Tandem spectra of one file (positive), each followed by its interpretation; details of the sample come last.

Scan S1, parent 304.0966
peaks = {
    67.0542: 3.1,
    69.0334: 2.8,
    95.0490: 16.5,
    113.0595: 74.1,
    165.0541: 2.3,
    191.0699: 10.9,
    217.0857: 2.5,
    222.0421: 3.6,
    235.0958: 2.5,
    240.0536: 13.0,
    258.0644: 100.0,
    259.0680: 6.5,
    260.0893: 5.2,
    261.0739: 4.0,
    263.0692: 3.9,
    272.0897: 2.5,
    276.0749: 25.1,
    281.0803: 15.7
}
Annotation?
Small ions: 113.0595 C6H9O2+, 95.0490 C6H7O+. It comes off at 206 s.

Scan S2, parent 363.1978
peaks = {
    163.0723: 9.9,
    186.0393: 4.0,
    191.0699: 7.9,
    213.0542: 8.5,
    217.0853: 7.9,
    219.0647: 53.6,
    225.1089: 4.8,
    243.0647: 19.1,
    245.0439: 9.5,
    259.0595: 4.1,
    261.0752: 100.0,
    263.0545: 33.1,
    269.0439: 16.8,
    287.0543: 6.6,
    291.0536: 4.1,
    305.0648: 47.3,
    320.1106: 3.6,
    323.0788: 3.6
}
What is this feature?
Composition C13H27N6O6+; not identified further. A better scan would help confirm this. Some main peaks are unassigned, so the spectrum may be mixed. It comes off at 212 s.

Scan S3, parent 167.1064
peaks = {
    67.0542: (7.6, "C5H7+"),
    79.0541: (41.2, "C6H7+ loss of C4H8O2"),
    81.0697: (14.6, "C6H9+ loss of C4H6O2"),
    84.9595: 100.0,
    93.0697: (30.6, "C7H9+ loss of C3H6O2"),
    97.0646: (16.0, "C6H9O+ loss of C4H6O"),
    102.9701: 28.5,
    107.0853: (51.6, "C8H11+ loss of C2H4O2"),
    111.0438: (14.4, "C6H7O2+ loss of C4H8"),
    120.9806: 17.9,
    121.1009: (64.2, "C9H13+ loss of CH2O2"),
    123.0802: (10.5, "C8H11O+ loss of C2H4O"),
    125.0595: (44.1, "C7H9O2+ loss of C3H6"),
    126.0546: 9.0,
    143.9965: 13.4,
    149.0594: 35.1,
    149.0958: (34.8, "C10H13O+ loss of H2O"),
    167.1062: (58.5, "C10H15O2+ (precursor)")
}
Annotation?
Likely formula C10H14O2 ([M+H]+, ion C10H15O2+). (p = 0.75). It comes off at 215 s.
Structure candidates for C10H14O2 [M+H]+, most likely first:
  Perillic acid, C=C(C)C1CC=C(C(=O)O)CC1 (20%)
  myrtenic acid, CC1(C)C2CC=C(C(=O)O)C1C2 (6%)
  other (74%)

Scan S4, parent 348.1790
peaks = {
    112.0390: (8.2, "C5H6NO2+"),
    125.0595: 3.1,
    139.0724: 9.4,
    140.0339: (4.3, "C6H6NO3+"),
    151.0724: 41.3,
    154.0495: (100.0, "C7H8NO3+"),
    155.0531: 3.9,
    164.0339: 2.3,
    168.0650: (10.4, "C8H10NO3+"),
    182.0443: (40.9, "C8H8NO4+"),
    210.1120: (85.8, "C11H16NO3+"),
    211.1154: 6.5,
    302.1747: 2.6,
    304.1150: 3.4,
    312.1588: 2.3,
    330.1691: (34.5, "C19H24NO4+ loss of H2O"),
    331.1696: 4.3,
    348.1801: (19.0, "C19H26NO5+ (precursor)")
}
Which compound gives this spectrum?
Ion formula probably C19H26NO5+. (p = 0.74). It comes off at 217 s.

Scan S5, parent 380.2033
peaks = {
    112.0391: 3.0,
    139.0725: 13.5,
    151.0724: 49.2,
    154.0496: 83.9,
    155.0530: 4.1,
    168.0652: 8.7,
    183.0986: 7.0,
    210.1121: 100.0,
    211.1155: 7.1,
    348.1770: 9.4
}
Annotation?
Small ions: 168.0652 C8H10NO3+, 154.0496 C7H8NO3+. Formula candidates: C18H31NNaO6+ 0.27. It comes off at 219 s.

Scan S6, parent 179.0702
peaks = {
    56.9650: 28.7,
    58.0653: 14.1,
    91.0541: (12.0, "C7H7+ loss of C3H4O3"),
    95.0490: (14.2, "C6H7O+ loss of C4H4O2"),
    97.9912: 14.1,
    105.0697: (22.0, "C8H9+ loss of C2H2O3"),
    116.0016: 13.1,
    119.0489: (37.1, "C8H7O+ loss of C2H4O2"),
    119.0853: 15.9,
    120.0443: 36.2,
    133.0646: (27.0, "C9H9O+ loss of CH2O2"),
    133.1009: 17.6,
    138.0547: 11.8,
    150.0910: 9.5,
    151.0750: (12.4, "C9H11O2+ loss of CO"),
    152.1067: 8.9,
    161.0594: (45.1, "C10H9O2+ loss of H2O"),
    179.0706: (100.0, "C10H11O3+ (precursor)")
}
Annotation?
Likely formula C10H10O3 ([M+H]+, ion C10H11O3+). (p = 0.86). It comes off at 220 s.

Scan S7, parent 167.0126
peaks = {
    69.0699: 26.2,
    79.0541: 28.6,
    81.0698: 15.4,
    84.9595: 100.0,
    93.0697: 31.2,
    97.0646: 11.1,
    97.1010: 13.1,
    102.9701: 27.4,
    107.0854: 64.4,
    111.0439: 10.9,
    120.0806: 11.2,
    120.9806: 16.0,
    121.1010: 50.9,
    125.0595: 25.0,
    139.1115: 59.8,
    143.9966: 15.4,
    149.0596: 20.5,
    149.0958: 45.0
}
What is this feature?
Likely inorganic or metal-containing ion. A better scan would help confirm this. (p = 0.78). It comes off at 227 s.

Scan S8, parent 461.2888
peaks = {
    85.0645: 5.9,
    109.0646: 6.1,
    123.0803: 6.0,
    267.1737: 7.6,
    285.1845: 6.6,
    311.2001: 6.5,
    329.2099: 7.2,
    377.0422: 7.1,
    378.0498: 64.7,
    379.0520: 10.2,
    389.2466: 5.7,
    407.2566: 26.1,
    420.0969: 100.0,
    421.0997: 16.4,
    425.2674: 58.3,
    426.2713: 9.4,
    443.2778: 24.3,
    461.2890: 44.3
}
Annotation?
Likely formula C27H40O6 ([M+H]+, ion C27H41O6+). Some main peaks are unassigned, so the spectrum may be mixed. It comes off at 228 s.

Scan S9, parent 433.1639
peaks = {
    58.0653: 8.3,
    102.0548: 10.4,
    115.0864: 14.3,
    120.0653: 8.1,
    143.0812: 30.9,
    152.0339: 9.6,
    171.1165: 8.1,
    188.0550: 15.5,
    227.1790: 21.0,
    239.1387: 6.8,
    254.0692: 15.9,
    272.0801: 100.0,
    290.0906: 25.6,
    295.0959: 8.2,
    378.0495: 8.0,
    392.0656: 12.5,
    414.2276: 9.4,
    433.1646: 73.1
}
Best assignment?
Small ions: 171.1165 C13H15+, 143.0812 C6H11N2O2+, 120.0653 C4H10NO3+, 115.0864 C5H11N2O+, 102.0548 C4H8NO2+, 58.0653 C3H8N+. It comes off at 244 s.

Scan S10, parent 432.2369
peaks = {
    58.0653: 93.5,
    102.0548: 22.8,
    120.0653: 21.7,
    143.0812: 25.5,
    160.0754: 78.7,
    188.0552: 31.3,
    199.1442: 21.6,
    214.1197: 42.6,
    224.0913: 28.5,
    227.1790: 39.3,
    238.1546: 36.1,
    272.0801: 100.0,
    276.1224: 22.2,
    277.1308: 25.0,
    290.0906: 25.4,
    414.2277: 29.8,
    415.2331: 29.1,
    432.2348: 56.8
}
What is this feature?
Mass differences fit H2O to 414.2277. Small ions: 143.0812 C6H11N2O2+, 120.0653 C4H10NO3+, 102.0548 C4H8NO2+, 58.0653 C3H8N+. It comes off at 246 s.

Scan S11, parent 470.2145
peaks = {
    123.0784: (1.9, "C6H12NaO+"),
    173.0958: 1.2,
    189.0905: 1.2,
    215.1267: (2.6, "C11H19O4+"),
    283.1682: 1.2,
    311.1989: (1.7, "C21H27O2+"),
    317.1222: 2.8,
    368.1457: (3.4, "C19H23NNaO5+"),
    389.2466: 1.7,
    407.2576: 2.6,
    408.2607: 1.1,
    412.1717: (2.8, "C21H27NNaO6+ loss of C3H6O"),
    425.1749: 1.9,
    426.1874: (39.3, "C22H29NNaO6+ loss of C2H4O"),
    427.1907: 5.2,
    451.2636: 1.1,
    452.2042: (2.1, "C24H31NNaO6+ loss of H2O"),
    470.2141: (100.0, "C24H33NNaO7+ (precursor)")
}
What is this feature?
Ion formula probably C24H33NNaO7+. Another ion of the same compound would help confirm this. (p = 0.68). It comes off at 253 s.

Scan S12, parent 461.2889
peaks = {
    85.0633: 24.3,
    109.0630: 11.3,
    113.0579: 23.1,
    123.0785: 14.3,
    265.1584: 12.1,
    283.1689: (17.1, "C19H23O2+"),
    295.2049: (11.7, "C21H27O+"),
    301.1793: (13.1, "C19H25O3+"),
    311.1999: (13.0, "C21H27O2+"),
    313.2157: (21.6, "C21H29O2+"),
    337.2155: 11.6,
    389.2465: (12.1, "C27H33O2+ loss of H8O4"),
    407.2572: (48.7, "C27H35O3+ loss of 3 H2O"),
    420.0973: 11.2,
    425.2676: (100.0, "C27H37O4+ loss of 2 H2O"),
    426.2711: 18.9,
    443.2783: (57.2, "C27H39O5+ loss of H2O"),
    461.2890: (95.0, "C27H41O6+ (precursor)")
}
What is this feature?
Likely formula C27H40O6 ([M+H]+, ion C27H41O6+). (p = 0.76). It comes off at 255 s.

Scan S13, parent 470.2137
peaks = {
    368.1457: 1.2,
    426.1876: (47.7, "C22H29NNaO6+ loss of C2H4O"),
    427.1908: 6.6,
    470.2136: (100.0, "C24H33NNaO7+ (precursor)")
}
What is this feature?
Likely formula C24H33NO7 ([M+Na]+, ion C24H33NNaO7+). (p = 0.81). It comes off at 264 s.

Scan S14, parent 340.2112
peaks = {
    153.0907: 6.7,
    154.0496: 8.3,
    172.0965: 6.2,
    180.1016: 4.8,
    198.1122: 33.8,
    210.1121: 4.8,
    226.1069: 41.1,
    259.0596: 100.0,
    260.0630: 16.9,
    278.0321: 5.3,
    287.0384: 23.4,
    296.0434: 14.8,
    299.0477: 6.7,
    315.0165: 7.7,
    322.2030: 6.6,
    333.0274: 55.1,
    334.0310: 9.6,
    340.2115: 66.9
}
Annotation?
Ion formula probably C18H30NO5+. A better scan would help confirm this. Some main peaks are unassigned, so the spectrum may be mixed. It comes off at 266 s.

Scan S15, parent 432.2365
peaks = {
    56.0497: (14.6, "C3H6N+"),
    74.0599: (40.1, "C3H8NO+"),
    102.0548: (67.0, "C4H8NO2+"),
    120.0653: (100.0, "C4H10NO3+"),
    159.1165: (24.1, "C12H15+"),
    170.0443: (11.4, "C7H8NO4+"),
    188.0550: (15.4, "C7H10NO5+"),
    312.0318: 21.0,
    313.1791: (25.7, "C20H25O3+"),
    314.0473: 49.5,
    330.0422: 16.5,
    358.0370: 35.8,
    369.0526: 15.3,
    376.0475: 41.9,
    387.0637: 14.1,
    414.2263: (35.5, "C24H32NO5+ loss of H2O"),
    415.0582: 74.7,
    432.2371: (49.8, "C24H34NO6+ (precursor)")
}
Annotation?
Ion formula probably C24H34NO6+. (p = 0.59). It comes off at 268 s.

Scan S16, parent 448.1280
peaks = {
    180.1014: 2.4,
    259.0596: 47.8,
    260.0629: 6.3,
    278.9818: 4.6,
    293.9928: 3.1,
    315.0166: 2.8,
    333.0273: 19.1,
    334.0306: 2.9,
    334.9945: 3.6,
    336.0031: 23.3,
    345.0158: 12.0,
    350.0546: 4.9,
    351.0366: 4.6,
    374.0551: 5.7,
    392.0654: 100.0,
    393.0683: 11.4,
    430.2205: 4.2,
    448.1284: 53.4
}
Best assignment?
Mass differences fit C4H8 to 392.0654. Formula candidates: C18H28NO8P2+ 0.43. It comes off at 269 s.

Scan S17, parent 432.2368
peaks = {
    58.0653: (36.0, "C3H8N+"),
    105.0697: (34.6, "C8H9+"),
    126.0183: (98.4, "C5H4NO3+"),
    161.1321: (41.7, "C12H17+"),
    166.0859: (44.2, "C9H12NO2+"),
    173.1321: (49.8, "C13H17+"),
    186.0394: (65.4, "C7H8NO5+"),
    208.0965: (58.2, "C11H14NO3+"),
    227.1790: (36.7, "C17H23+"),
    335.0079: 78.9,
    347.0804: 49.2,
    368.2211: (71.9, "C23H30NO3+ loss of CH2O2 + H2O"),
    391.0703: 85.8,
    392.0686: 50.4,
    396.2160: (47.9, "C24H30NO4+ loss of 2 H2O"),
    414.2268: (58.7, "C24H32NO5+ loss of H2O"),
    415.2323: 37.7,
    432.2369: (100.0, "C24H34NO6+ (precursor)")
}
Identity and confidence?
Likely formula C24H33NO6 ([M+H]+, ion C24H34NO6+). A better scan would help confirm this. (p = 0.92). It comes off at 280 s.

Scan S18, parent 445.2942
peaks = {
    83.0490: (7.0, "C5H7O+"),
    101.0595: (20.9, "C5H9O2+"),
    123.0801: (10.5, "C8H11O+"),
    159.1164: (8.2, "C12H15+"),
    251.1756: 11.9,
    267.1737: (9.9, "C19H23O+"),
    269.1894: (33.7, "C19H25O+"),
    297.2204: (8.6, "C21H29O+"),
    313.2153: (19.3, "C21H29O2+"),
    334.0078: 11.9,
    390.0704: 53.8,
    391.2622: (17.1, "C27H35O2+ loss of 3 H2O"),
    409.2725: (100.0, "C27H37O3+ loss of 2 H2O"),
    410.2761: 19.9,
    427.0583: 8.7,
    427.2828: (39.6, "C27H39O4+ loss of H2O"),
    428.2871: 7.2,
    445.2940: (49.1, "C27H41O5+ (precursor)")
}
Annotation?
Likely formula C27H40O5 ([M+H]+, ion C27H41O5+). (p = 0.78). It comes off at 282 s.

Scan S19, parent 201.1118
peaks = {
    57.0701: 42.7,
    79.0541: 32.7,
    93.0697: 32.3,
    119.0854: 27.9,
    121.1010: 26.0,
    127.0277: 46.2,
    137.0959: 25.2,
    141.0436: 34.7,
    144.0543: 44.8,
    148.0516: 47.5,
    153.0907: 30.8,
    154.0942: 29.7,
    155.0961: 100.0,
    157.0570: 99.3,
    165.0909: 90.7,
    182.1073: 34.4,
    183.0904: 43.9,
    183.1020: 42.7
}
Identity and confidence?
Likely formula C10H16O4 ([M+H]+, ion C10H17O4+). It comes off at 282 s.

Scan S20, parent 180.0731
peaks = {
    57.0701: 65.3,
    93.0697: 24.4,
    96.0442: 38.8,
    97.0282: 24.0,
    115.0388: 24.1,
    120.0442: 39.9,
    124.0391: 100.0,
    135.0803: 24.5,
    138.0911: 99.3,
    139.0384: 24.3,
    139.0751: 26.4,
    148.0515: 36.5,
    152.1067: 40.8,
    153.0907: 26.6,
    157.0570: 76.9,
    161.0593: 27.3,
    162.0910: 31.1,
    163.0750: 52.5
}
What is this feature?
Small ions: 97.0282 C5H5O2+, 96.0442 C5H6NO+, 57.0701 C4H9+. It comes off at 283 s.

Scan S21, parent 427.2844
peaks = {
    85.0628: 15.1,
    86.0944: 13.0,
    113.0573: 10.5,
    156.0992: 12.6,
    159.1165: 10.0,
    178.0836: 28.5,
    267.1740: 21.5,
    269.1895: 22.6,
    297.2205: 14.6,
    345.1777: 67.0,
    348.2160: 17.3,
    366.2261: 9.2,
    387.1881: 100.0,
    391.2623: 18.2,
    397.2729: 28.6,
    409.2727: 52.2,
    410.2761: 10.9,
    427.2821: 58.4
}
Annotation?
Composition C27H39O4+; not identified further. A better scan would help confirm this. Some main peaks are unassigned, so the spectrum may be mixed. It comes off at 284 s.

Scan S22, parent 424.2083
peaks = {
    120.0443: (4.6, "C7H6NO+"),
    120.0652: (4.2, "C4H10NO3+"),
    151.0726: (4.7, "C7H12NaO2+"),
    154.0495: (5.4, "C7H8NO3+"),
    165.0882: (5.5, "C8H14NaO2+"),
    172.0389: (9.2, "C10H6NO2+"),
    175.0751: (5.0, "C11H11O2+"),
    189.1634: (3.5, "C14H21+"),
    190.0496: (13.4, "C10H8NO3+"),
    195.0990: (5.5, "C9H16NaO3+"),
    210.0369: (9.3, "C7H9NNaO5+"),
    210.1122: (8.0, "C11H16NO3+"),
    311.1999: (4.4, "C21H27O2+"),
    343.2263: (7.5, "C22H31O3+ loss of CNNaO2"),
    361.2365: 9.1,
    380.1822: (19.2, "C21H27NNaO4+ loss of C2H4O"),
    407.2565: 8.7,
    424.2107: (100.0, "C23H31NNaO5+ (precursor)")
}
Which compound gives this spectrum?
Ion formula probably C23H31NNaO5+. (p = 0.63). It comes off at 285 s.

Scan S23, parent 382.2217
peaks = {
    55.0545: (5.2, "C4H7+"),
    95.0854: (8.5, "C7H11+"),
    123.0437: (4.4, "C7H7O2+"),
    125.0594: (4.2, "C7H9O2+"),
    147.1167: (5.1, "C11H15+"),
    153.0907: (14.9, "C9H13O2+"),
    154.0496: (8.5, "C7H8NO3+"),
    180.1017: (5.3, "C10H14NO2+"),
    181.0858: (6.9, "C10H13O3+"),
    198.1122: (66.9, "C10H16NO3+"),
    199.1155: 4.7,
    224.1279: (5.4, "C12H18NO3+"),
    226.1071: (18.5, "C11H16NO4+"),
    236.1275: (5.8, "C13H18NO3+"),
    250.1069: (8.3, "C13H16NO4+"),
    264.1227: (4.9, "C14H18NO4+"),
    345.2343: 5.8,
    382.2218: (100.0, "C20H32NO6+ (precursor)")
}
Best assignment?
Ion formula probably C20H32NO6+. A better scan would help confirm this. (p = 0.73). It comes off at 287 s.

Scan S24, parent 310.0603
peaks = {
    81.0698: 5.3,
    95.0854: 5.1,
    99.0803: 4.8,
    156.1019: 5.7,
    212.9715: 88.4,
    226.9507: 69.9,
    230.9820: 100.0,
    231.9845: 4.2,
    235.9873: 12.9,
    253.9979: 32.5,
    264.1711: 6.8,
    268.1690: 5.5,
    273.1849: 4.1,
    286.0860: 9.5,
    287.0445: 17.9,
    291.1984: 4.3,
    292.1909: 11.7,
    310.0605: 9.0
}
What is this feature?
Likely inorganic or metal-containing ion. (p = 0.80). It comes off at 287 s.

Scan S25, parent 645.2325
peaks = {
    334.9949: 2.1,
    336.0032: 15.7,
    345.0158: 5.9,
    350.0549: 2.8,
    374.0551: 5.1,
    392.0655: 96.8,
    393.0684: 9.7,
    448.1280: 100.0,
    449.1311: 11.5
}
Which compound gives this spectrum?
Ion formula probably C33H39O13+. The selected precursor is its M+2 isotope peak. It comes off at 288 s.

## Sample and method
Source: Alternaria
Instrument: Q Exactive
This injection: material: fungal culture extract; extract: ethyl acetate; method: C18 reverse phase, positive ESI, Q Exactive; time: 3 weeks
Study: Chemical and Genetic Fungal Diversity
Tags: LCMS, ALTERNARIA
